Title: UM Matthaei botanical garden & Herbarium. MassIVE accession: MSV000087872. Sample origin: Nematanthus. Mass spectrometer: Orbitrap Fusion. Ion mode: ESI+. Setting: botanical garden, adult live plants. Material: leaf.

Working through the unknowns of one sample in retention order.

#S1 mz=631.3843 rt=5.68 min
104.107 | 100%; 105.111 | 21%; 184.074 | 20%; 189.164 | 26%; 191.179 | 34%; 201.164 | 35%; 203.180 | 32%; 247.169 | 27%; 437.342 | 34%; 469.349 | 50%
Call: Ion formula probably C36H55O9+.
Fragment ions: m/z 437.342 C30H45O2+; m/z 247.169 C16H23O2+; m/z 203.180 C15H23+; m/z 201.164 C15H21+; m/z 191.179 C14H23+; m/z 189.164 C14H21+

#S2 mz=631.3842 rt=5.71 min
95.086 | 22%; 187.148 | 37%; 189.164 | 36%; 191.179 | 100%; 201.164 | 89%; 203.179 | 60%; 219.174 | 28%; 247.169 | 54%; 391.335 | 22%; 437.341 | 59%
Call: [M+H-H2O]+ of C36H56O10; a weak lead is CC1(C)CC(O)C2(C(=O)O)CCC3(C)C(=CCC4C5(C)CCC(OC6OC(C(=O)O)C(O)C(O)C6O)C(C)(C)C5CCC43C)C2C1 or something close to it.
Fragment ions: m/z 437.341 C30H45O2+; m/z 391.335 C29H43+; m/z 247.169 C16H23O2+; m/z 219.174 C15H23O+; m/z 203.179 C15H23+; m/z 201.164 C15H21+; m/z 191.179 C14H23+; m/z 189.164 C14H21+; m/z 187.148 C14H19+; m/z 95.086 C7H11+

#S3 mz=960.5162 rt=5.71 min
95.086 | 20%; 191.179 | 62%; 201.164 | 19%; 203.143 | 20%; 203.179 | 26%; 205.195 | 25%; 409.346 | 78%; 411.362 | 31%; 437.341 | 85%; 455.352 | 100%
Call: Likely CC1(C)CCC2(C(=O)OC3OC(CO)C(O)C(O)C3O)C(O)CC3(C)C(=CCC4C5(C)CCC(OC6OC(C(=O)O)C(OC7OCC(O)C(O)C7O)C(O)C6O)C(C)(C)C5CCC43C)C2C1 or a close isomer (C47H74O19, [M+NH4]+).
Fragment ions: m/z 455.352 C30H47O3+; m/z 437.341 C30H45O2+; m/z 411.362 C29H47O+; m/z 409.346 C29H45O+; m/z 205.195 C15H25+; m/z 203.179 C15H23+; m/z 203.143 C14H19O+; m/z 201.164 C15H21+; m/z 191.179 C14H23+; m/z 95.086 C7H11+

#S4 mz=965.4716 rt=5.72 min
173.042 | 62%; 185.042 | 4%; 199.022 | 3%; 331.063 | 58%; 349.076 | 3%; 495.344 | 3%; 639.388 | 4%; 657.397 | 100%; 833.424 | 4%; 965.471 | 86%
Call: [M+Na]+ of C47H74O19; a weak lead is CC1(C)CCC2(C(=O)OC3OC(CO)C(O)C(O)C3O)CCC3(C)C(=CCC4C5(C)CCC(OC6OC(C(=O)O)C(O)C(OC7OCC(O)C(O)C7O)C6O)C(C)(CO)C5CCC43C)C2C1 or something close to it. Likely class: Prenol lipids.
Fragment ions: m/z 965.471 precursor; m/z 657.397 C36H58NaO9+; m/z 331.063 C11H16NaO10+; m/z 173.042 C5H10NaO5+

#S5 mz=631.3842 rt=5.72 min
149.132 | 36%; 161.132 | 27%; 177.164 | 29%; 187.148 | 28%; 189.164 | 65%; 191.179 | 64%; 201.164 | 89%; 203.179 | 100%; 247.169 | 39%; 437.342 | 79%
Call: [M+H-H2O]+ of C36H56O10; a weak lead is CC1(C)CCC2(C(=O)O)CCC3(C)C(=CCC4C5(C)CCC(OC6OC(C(=O)O)C(O)C(O)C6O)C(C)(CO)C5CCC43C)C2C1 or something close to it.
Ranked candidates for C36H56O10 [M+H-H2O]+: CC1(C)CCC2(C(=O)O)CCC3(C)C(=CCC4C5(C)CCC(OC6OC(C(=O)O)C(O)C(O)C6O)C(C)(CO)C5CCC43C)C2C1 0.27; other 0.73
Fragment ions: m/z 437.342 C30H45O2+; m/z 247.169 C16H23O2+; m/z 203.179 C15H23+; m/z 201.164 C15H21+; m/z 191.179 C14H23+; m/z 189.164 C14H21+; m/z 187.148 C14H19+; m/z 177.164 C13H21+; m/z 161.132 C12H17+; m/z 149.132 C11H17+

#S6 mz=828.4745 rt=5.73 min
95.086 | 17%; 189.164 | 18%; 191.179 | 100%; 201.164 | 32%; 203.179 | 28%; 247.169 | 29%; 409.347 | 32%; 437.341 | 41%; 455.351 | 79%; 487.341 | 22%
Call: [M+NH4]+ of C42H66O15; a weak lead is CC1(C)CCC2(C(=O)OC3OC(CO)C(O)C(O)C3O)CCC3(C)C(=CCC4C5(C)CCC(OC6OC(C(=O)O)C(O)C(O)C6O)C(C)(C)C5CCC43C)C2C1O or something close to it. Likely class: Prenol lipids.
Fragment ions: m/z 487.341 C30H47O5+; m/z 455.351 C30H47O3+; m/z 437.341 C30H45O2+; m/z 409.347 C29H45O+; m/z 247.169 C16H23O2+; m/z 203.179 C15H23+; m/z 201.164 C15H21+; m/z 191.179 C14H23+; m/z 189.164 C14H21+; m/z 95.086 C7H11+

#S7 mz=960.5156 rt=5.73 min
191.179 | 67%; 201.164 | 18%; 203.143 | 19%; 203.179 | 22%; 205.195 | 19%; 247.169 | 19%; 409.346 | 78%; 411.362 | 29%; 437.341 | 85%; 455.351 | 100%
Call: Likely CC1(C)CCC2(C(=O)OC3OC(CO)C(O)C(O)C3O)C(O)CC3(C)C(=CCC4C5(C)CCC(OC6OC(C(=O)O)C(OC7OCC(O)C(O)C7O)C(O)C6O)C(C)(C)C5CCC43C)C2C1 or a close isomer (C47H74O19, [M+NH4]+).
Fragment ions: m/z 455.351 C30H47O3+; m/z 437.341 C30H45O2+; m/z 411.362 C29H47O+; m/z 409.346 C29H45O+; m/z 247.169 C16H23O2+; m/z 205.195 C15H25+; m/z 203.179 C15H23+; m/z 203.143 C14H19O+; m/z 201.164 C15H21+; m/z 191.179 C14H23+

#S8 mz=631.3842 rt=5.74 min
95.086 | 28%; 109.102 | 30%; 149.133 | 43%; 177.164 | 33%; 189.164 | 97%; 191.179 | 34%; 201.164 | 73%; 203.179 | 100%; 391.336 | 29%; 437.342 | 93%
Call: [M+H-H2O]+ of C36H56O10; a weak lead is CC1(C)CCC2(C(=O)O)CCC3(C)C(=CCC4C5(C)CCC(OC6OC(C(=O)O)C(O)C(O)C6O)C(C)(CO)C5CCC43C)C2C1 or something close to it.
Ranked candidates for C36H56O10 [M+H-H2O]+: CC1(C)CCC2(C(=O)O)CCC3(C)C(=CCC4C5(C)CCC(OC6OC(C(=O)O)C(O)C(O)C6O)C(C)(CO)C5CCC43C)C2C1 0.27; other 0.73
Fragment ions: m/z 437.342 C30H45O2+; m/z 391.336 C29H43+; m/z 203.179 C15H23+; m/z 201.164 C15H21+; m/z 191.179 C14H23+; m/z 189.164 C14H21+; m/z 177.164 C13H21+; m/z 149.133 C11H17+; m/z 109.102 C8H13+; m/z 95.086 C7H11+

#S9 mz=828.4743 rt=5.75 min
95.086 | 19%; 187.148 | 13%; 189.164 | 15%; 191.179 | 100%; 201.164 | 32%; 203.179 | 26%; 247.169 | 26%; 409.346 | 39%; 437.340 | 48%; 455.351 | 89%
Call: [M+NH4]+ of C42H66O15; a weak lead is CC1(C)CCC2(C(=O)OC3OC(CO)C(O)C(O)C3O)CCC3(C)C(=CCC4C5(C)CCC(OC6OC(C(=O)O)C(O)C(O)C6O)C(C)(C)C5CCC43C)C2C1O or something close to it. Likely class: Prenol lipids.
Fragment ions: m/z 455.351 C30H47O3+; m/z 437.340 C30H45O2+; m/z 409.346 C29H45O+; m/z 247.169 C16H23O2+; m/z 203.179 C15H23+; m/z 201.164 C15H21+; m/z 191.179 C14H23+; m/z 189.164 C14H21+; m/z 187.148 C14H19+; m/z 95.086 C7H11+

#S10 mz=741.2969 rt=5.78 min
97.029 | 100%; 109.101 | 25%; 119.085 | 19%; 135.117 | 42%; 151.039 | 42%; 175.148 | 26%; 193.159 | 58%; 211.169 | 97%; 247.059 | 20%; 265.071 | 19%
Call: Formula candidates: C35H49O17+ 0.87. The first would be C35H48O17 as [M+H]+. Under C35H49O17+: main product ions: 265.071 C13H13O6+, 247.059 C13H11O5+, 211.169 C13H23O2+, 193.159 C13H21O+, 175.148 C13H19+, 151.039 C8H7O3+, 135.117 C10H15+, 119.085 C9H11+, 109.101 C8H13+, 97.029 C5H5O2+.

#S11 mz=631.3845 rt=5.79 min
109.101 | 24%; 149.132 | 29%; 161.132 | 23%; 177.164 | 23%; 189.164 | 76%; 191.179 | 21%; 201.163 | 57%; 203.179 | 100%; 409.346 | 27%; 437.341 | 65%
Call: [M+H-H2O]+ of C36H56O10; a weak lead is CC1(C)CCC2(C(=O)O)CCC3(C)C(=CCC4C5(C)CCC(OC6OC(C(=O)O)C(O)C(O)C6O)C(C)(CO)C5CCC43C)C2C1 or something close to it.
Ranked candidates for C36H56O10 [M+H-H2O]+: CC1(C)CCC2(C(=O)O)CCC3(C)C(=CCC4C5(C)CCC(OC6OC(C(=O)O)C(O)C(O)C6O)C(C)(CO)C5CCC43C)C2C1 0.27; other 0.73
Fragment ions: m/z 437.341 C30H45O2+; m/z 409.346 C29H45O+; m/z 203.179 C15H23+; m/z 201.163 C15H21+; m/z 191.179 C14H23+; m/z 189.164 C14H21+; m/z 177.164 C13H21+; m/z 161.132 C12H17+; m/z 149.132 C11H17+; m/z 109.101 C8H13+

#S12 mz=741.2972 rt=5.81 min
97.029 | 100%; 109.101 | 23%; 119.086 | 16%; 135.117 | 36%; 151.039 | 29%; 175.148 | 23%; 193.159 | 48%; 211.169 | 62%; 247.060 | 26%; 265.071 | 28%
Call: Formula candidates: C35H49O17+ 0.86. The first would be C35H48O17 as [M+H]+. Under C35H49O17+: fragment formulas: 265.071 C13H13O6+, 247.060 C13H11O5+, 211.169 C13H23O2+, 193.159 C13H21O+, 175.148 C13H19+, 151.039 C8H7O3+, 135.117 C10H15+, 119.086 C9H11+, 109.101 C8H13+, 97.029 C5H5O2+.

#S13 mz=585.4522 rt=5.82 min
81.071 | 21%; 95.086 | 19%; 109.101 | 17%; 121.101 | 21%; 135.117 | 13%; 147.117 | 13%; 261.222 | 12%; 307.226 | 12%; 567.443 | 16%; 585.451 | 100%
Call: Ion formula probably C37H61O5+.
Fragment ions: m/z 585.451 precursor; m/z 567.443 C37H59O4+ loss of H2O; m/z 307.226 C19H31O3+; m/z 261.222 C18H29O+; m/z 147.117 C11H15+; m/z 135.117 C10H15+; m/z 121.101 C9H13+; m/z 109.101 C8H13+; m/z 95.086 C7H11+; m/z 81.071 C6H9+

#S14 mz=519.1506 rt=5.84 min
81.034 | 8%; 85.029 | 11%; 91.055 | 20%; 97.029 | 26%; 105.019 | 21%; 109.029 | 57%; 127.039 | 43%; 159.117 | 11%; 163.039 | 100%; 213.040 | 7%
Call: [M+H]+ of C25H26O12; a weak lead is 6'-Malonyl-3-Glu Medicarpin (NMR), COc1ccc2c(c1)OC1c3ccc(OC4OC(COC(=O)CC(=O)O)C(O)C(O)C4O)cc3OCC21 or something close to it. This scan alone may not settle the call.
Ranked candidates for C25H26O12 [M+H]+: 6'-Malonyl-3-Glu Medicarpin (NMR), COc1ccc2c(c1)OC1c3ccc(OC4OC(COC(=O)CC(=O)O)C(O)C(O)C4O)cc3OCC21 0.38; COc1ccc2c(c1)OCC1c3ccc(OC4OC(COC(=O)CC(=O)O)C(O)C(O)C4O)cc3OC21 (in silico) 0.04; other 0.58
Fragment ions: m/z 213.040 C9H9O6+; m/z 163.039 C9H7O3+; m/z 159.117 C12H15+; m/z 127.039 C6H7O3+; m/z 109.029 C6H5O2+; m/z 105.019 C3H5O4+; m/z 97.029 C5H5O2+; m/z 91.055 C7H7+; m/z 85.029 C4H5O2+; m/z 81.034 C5H5O+

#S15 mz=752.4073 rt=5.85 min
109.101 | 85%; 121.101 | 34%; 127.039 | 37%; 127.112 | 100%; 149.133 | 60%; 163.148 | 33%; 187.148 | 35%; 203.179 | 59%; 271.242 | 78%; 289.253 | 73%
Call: Formula candidates: C35H62NO16+ 0.67. The first would be C35H58O16 as [M+NH4]+. Under C35H62NO16+: assigned ions: 289.253 C20H33O+, 271.242 C20H31+, 203.179 C15H23+, 187.148 C14H19+, 163.148 C12H19+, 149.133 C11H17+, 127.112 C8H15O+, 127.039 C6H7O3+, 121.101 C9H13+, 109.101 C8H13+.

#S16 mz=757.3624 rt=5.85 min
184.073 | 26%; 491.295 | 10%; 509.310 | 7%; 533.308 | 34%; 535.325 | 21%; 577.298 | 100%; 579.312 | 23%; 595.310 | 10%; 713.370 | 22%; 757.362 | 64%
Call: Ion formula probably C35H58NaO16+. This scan alone may not settle the call.
Fragment ions: m/z 757.362 precursor; m/z 713.370 C34H58NaO14+ loss of CO2; m/z 579.312 C29H48NaO10+; m/z 577.298 C29H46NaO10+; m/z 533.308 C28H46NaO8+; m/z 184.073 C9H12O4+•

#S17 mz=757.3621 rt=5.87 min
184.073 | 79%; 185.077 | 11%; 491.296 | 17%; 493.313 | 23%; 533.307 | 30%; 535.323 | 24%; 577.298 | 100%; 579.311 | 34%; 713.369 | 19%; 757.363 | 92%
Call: Neutral losses: C6H12O6 to 577.298.

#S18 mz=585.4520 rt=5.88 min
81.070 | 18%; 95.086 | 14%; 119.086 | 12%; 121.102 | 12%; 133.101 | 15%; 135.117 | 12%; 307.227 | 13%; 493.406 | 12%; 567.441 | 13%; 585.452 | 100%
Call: Ion formula probably C37H61O5+.
Fragment ions: m/z 585.452 precursor; m/z 567.441 C37H59O4+ loss of H2O; m/z 493.406 C34H53O2+ loss of C3H8O3; m/z 307.227 C19H31O3+; m/z 135.117 C10H15+; m/z 133.101 C10H13+; m/z 121.102 C9H13+; m/z 119.086 C9H11+; m/z 95.086 C7H11+; m/z 81.070 C6H9+

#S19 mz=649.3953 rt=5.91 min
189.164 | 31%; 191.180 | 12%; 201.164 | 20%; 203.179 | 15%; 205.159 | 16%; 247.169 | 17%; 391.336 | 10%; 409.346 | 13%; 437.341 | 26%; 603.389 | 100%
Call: Likely CC1(C)CCC2(C(=O)O)CCC3(C)C(=CCC4C5(C)CCC(OC6OC(C(=O)O)C(O)C(O)C6O)C(C)(CO)C5CCC43C)C2C1 or a close isomer (C36H56O10, [M+H]+).
Ranked candidates for C36H56O10 [M+H]+: CC1(C)CCC2(C(=O)O)CCC3(C)C(=CCC4C5(C)CCC(OC6OC(C(=O)O)C(O)C(O)C6O)C(C)(CO)C5CCC43C)C2C1 0.15; other 0.85
Fragment ions: m/z 603.389 C35H55O8+ loss of CH2O2; m/z 437.341 C30H45O2+; m/z 409.346 C29H45O+; m/z 391.336 C29H43+; m/z 247.169 C16H23O2+; m/z 205.159 C14H21O+; m/z 203.179 C15H23+; m/z 201.164 C15H21+; m/z 191.180 C14H23+; m/z 189.164 C14H21+

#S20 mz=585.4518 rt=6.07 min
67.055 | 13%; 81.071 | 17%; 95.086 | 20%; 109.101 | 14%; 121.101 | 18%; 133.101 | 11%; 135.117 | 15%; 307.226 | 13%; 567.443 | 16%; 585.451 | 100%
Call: Ion formula probably C37H61O5+.
Fragment ions: m/z 585.451 precursor; m/z 567.443 C37H59O4+ loss of H2O; m/z 307.226 C19H31O3+; m/z 135.117 C10H15+; m/z 133.101 C10H13+; m/z 121.101 C9H13+; m/z 109.101 C8H13+; m/z 95.086 C7H11+; m/z 81.071 C6H9+; m/z 67.055 C5H7+

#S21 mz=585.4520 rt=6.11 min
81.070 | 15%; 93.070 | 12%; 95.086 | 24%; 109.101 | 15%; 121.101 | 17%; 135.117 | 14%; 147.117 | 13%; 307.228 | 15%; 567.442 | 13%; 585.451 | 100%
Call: Ion formula probably C37H61O5+.
Fragment ions: m/z 585.451 precursor; m/z 567.442 C37H59O4+ loss of H2O; m/z 307.228 C19H31O3+; m/z 147.117 C11H15+; m/z 135.117 C10H15+; m/z 121.101 C9H13+; m/z 109.101 C8H13+; m/z 95.086 C7H11+; m/z 93.070 C7H9+; m/z 81.070 C6H9+

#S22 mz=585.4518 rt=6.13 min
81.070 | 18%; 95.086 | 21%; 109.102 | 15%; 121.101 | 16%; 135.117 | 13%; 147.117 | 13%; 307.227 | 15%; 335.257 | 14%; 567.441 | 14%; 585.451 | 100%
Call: Ion formula probably C37H61O5+.
Fragment ions: m/z 585.451 precursor; m/z 567.441 C37H59O4+ loss of H2O; m/z 335.257 C21H35O3+; m/z 307.227 C19H31O3+; m/z 147.117 C11H15+; m/z 135.117 C10H15+; m/z 121.101 C9H13+; m/z 109.102 C8H13+; m/z 95.086 C7H11+; m/z 81.070 C6H9+

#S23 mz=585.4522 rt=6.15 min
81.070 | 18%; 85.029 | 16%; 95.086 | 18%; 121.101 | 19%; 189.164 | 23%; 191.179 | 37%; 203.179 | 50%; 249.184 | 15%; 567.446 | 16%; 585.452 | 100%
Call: Ion formula probably C37H61O5+.
Fragment ions: m/z 585.452 precursor; m/z 249.184 C16H25O2+; m/z 203.179 C15H23+; m/z 191.179 C14H23+; m/z 189.164 C14H21+; m/z 121.101 C9H13+; m/z 95.086 C7H11+; m/z 85.029 C4H5O2+; m/z 81.070 C6H9+

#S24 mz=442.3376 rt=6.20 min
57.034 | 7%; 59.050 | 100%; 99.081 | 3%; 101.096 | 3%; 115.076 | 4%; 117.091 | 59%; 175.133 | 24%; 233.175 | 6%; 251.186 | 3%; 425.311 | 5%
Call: [M+NH4]+ of C21H44O8, probably PPG (7), CC(O)COC(C)COC(C)COC(C)COC(C)COC(C)COC(C)CO. Likely class: Organooxygen compounds.
Ranked candidates for C21H44O8 [M+NH4]+: PPG (7), CC(O)COC(C)COC(C)COC(C)COC(C)COC(C)COC(C)CO 0.86; CC(O)COCC(C)OCC(C)OCC(C)OCC(C)OCC(C)OCC(C)O 0.03; other 0.11
Fragment ions: m/z 425.311 C21H45O8+ loss of NH3; m/z 233.175 C12H25O4+; m/z 175.133 C9H19O3+; m/z 117.091 C6H13O2+; m/z 115.076 C6H11O2+; m/z 59.050 C3H7O+; m/z 57.034 C3H5O+

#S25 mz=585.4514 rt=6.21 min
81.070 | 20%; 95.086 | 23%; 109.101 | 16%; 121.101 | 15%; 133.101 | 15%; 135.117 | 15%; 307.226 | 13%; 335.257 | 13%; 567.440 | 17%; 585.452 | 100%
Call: Ion formula probably C37H61O5+.
Fragment ions: m/z 585.452 precursor; m/z 567.440 C37H59O4+ loss of H2O; m/z 335.257 C21H35O3+; m/z 307.226 C19H31O3+; m/z 135.117 C10H15+; m/z 133.101 C10H13+; m/z 121.101 C9H13+; m/z 109.101 C8H13+; m/z 95.086 C7H11+; m/z 81.070 C6H9+

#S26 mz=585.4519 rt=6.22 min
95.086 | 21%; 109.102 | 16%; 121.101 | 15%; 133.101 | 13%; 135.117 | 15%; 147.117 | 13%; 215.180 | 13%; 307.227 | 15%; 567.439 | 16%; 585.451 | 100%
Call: Ion formula probably C37H61O5+.
Fragment ions: m/z 585.451 precursor; m/z 567.439 C37H59O4+ loss of H2O; m/z 307.227 C19H31O3+; m/z 215.180 C16H23+; m/z 147.117 C11H15+; m/z 135.117 C10H15+; m/z 133.101 C10H13+; m/z 121.101 C9H13+; m/z 109.102 C8H13+; m/z 95.086 C7H11+

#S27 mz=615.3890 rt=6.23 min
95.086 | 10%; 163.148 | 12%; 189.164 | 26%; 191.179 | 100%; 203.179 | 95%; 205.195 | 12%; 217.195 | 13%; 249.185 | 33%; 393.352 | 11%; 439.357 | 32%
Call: [M+H-H2O]+ of C36H56O9; a weak lead is Calenduloside E, CC1(C)CCC2(C(=O)O)CCC3(C)C(=CCC4C5(C)CCC(OC6OC(C(=O)O)C(O)C(O)C6O)C(C)(C)C5CCC43C)C2C1 or something close to it.
Ranked candidates for C36H56O9 [M+H-H2O]+: Calenduloside E, CC1(C)CCC2(C(=O)O)CCC3(C)C(=CCC4C5(C)CCC(OC6OC(C(=O)O)C(O)C(O)C6O)C(C)(C)C5CCC43C)C2C1 0.59; CC1CCC2(C(=O)O)CCC3(C)C(=CCC4C5(C)CCC(OC(=O)C(O)C(O)C(O)C(O)C=O)C(C)(C)C5CCC43C)C2C1C 0.06; CC1(C)CCC2(C(=O)OC3OC(C(=O)O)C(O)C(O)C3O)CCC3(C)C(=CCC4C5(C)CCC(O)C(C)(C)C5CCC43C)C2C1 (in silico) 0.04; other 0.31
Fragment ions: m/z 439.357 C30H47O2+; m/z 393.352 C29H45+; m/z 249.185 C16H25O2+; m/z 217.195 C16H25+; m/z 205.195 C15H25+; m/z 203.179 C15H23+; m/z 191.179 C14H23+; m/z 189.164 C14H21+; m/z 163.148 C12H19+; m/z 95.086 C7H11+

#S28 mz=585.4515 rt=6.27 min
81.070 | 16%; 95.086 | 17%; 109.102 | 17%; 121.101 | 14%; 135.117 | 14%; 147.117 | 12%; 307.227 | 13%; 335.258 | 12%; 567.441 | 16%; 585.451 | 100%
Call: Ion formula probably C37H61O5+.
Fragment ions: m/z 585.451 precursor; m/z 567.441 C37H59O4+ loss of H2O; m/z 335.258 C21H35O3+; m/z 307.227 C19H31O3+; m/z 147.117 C11H15+; m/z 135.117 C10H15+; m/z 121.101 C9H13+; m/z 109.102 C8H13+; m/z 95.086 C7H11+; m/z 81.070 C6H9+

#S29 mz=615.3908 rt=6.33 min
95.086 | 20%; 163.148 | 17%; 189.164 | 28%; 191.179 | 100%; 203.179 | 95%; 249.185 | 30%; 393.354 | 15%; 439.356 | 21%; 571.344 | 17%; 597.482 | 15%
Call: [M+H-H2O]+ of C36H56O9; a weak lead is Calenduloside E, CC1(C)CCC2(C(=O)O)CCC3(C)C(=CCC4C5(C)CCC(OC6OC(C(=O)O)C(O)C(O)C6O)C(C)(C)C5CCC43C)C2C1 or something close to it.
Ranked candidates for C36H56O9 [M+H-H2O]+: Calenduloside E, CC1(C)CCC2(C(=O)O)CCC3(C)C(=CCC4C5(C)CCC(OC6OC(C(=O)O)C(O)C(O)C6O)C(C)(C)C5CCC43C)C2C1 0.57; CC1CCC2(C(=O)O)CCC3(C)C(=CCC4C5(C)CCC(OC(=O)C(O)C(O)C(O)C(O)C=O)C(C)(C)C5CCC43C)C2C1C 0.06; CC1(C)CCC2(C(=O)OC3OC(C(=O)O)C(O)C(O)C3O)CCC3(C)C(=CCC4C5(C)CCC(O)C(C)(C)C5CCC43C)C2C1 (in silico) 0.04; other 0.33
Fragment ions: m/z 439.356 C30H47O2+; m/z 249.185 C16H25O2+; m/z 203.179 C15H23+; m/z 191.179 C14H23+; m/z 189.164 C14H21+; m/z 163.148 C12H19+; m/z 95.086 C7H11+

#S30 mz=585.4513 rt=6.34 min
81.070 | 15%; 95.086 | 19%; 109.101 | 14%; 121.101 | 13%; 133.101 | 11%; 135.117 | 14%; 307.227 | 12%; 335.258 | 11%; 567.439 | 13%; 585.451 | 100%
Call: Ion formula probably C37H61O5+.
Fragment ions: m/z 585.451 precursor; m/z 567.439 C37H59O4+ loss of H2O; m/z 335.258 C21H35O3+; m/z 307.227 C19H31O3+; m/z 135.117 C10H15+; m/z 133.101 C10H13+; m/z 121.101 C9H13+; m/z 109.101 C8H13+; m/z 95.086 C7H11+; m/z 81.070 C6H9+

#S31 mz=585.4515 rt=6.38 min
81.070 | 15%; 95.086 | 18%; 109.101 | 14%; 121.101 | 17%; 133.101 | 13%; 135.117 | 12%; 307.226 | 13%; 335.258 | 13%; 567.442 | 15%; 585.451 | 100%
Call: Ion formula probably C37H61O5+.
Fragment ions: m/z 585.451 precursor; m/z 567.442 C37H59O4+ loss of H2O; m/z 335.258 C21H35O3+; m/z 307.226 C19H31O3+; m/z 135.117 C10H15+; m/z 133.101 C10H13+; m/z 121.101 C9H13+; m/z 109.101 C8H13+; m/z 95.086 C7H11+; m/z 81.070 C6H9+

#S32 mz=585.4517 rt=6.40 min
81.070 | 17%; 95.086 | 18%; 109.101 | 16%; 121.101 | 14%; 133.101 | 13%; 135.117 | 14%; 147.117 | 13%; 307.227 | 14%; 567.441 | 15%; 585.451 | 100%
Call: Ion formula probably C37H61O5+.
Fragment ions: m/z 585.451 precursor; m/z 567.441 C37H59O4+ loss of H2O; m/z 307.227 C19H31O3+; m/z 147.117 C11H15+; m/z 135.117 C10H15+; m/z 133.101 C10H13+; m/z 121.101 C9H13+; m/z 109.101 C8H13+; m/z 95.086 C7H11+; m/z 81.070 C6H9+

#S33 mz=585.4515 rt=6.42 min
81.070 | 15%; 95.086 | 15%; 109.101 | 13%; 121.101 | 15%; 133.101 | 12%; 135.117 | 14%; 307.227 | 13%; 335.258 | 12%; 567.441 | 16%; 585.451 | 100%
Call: Ion formula probably C37H61O5+.
Fragment ions: m/z 585.451 precursor; m/z 567.441 C37H59O4+ loss of H2O; m/z 335.258 C21H35O3+; m/z 307.227 C19H31O3+; m/z 135.117 C10H15+; m/z 133.101 C10H13+; m/z 121.101 C9H13+; m/z 109.101 C8H13+; m/z 95.086 C7H11+; m/z 81.070 C6H9+

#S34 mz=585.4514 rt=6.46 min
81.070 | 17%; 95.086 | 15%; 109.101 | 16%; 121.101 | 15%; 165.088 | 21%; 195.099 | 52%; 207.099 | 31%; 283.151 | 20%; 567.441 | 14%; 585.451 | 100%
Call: Ion formula probably C37H61O5+.
Fragment ions: m/z 585.451 precursor; m/z 567.441 C37H59O4+ loss of H2O; m/z 121.101 C9H13+; m/z 109.101 C8H13+; m/z 95.086 C7H11+; m/z 81.070 C6H9+
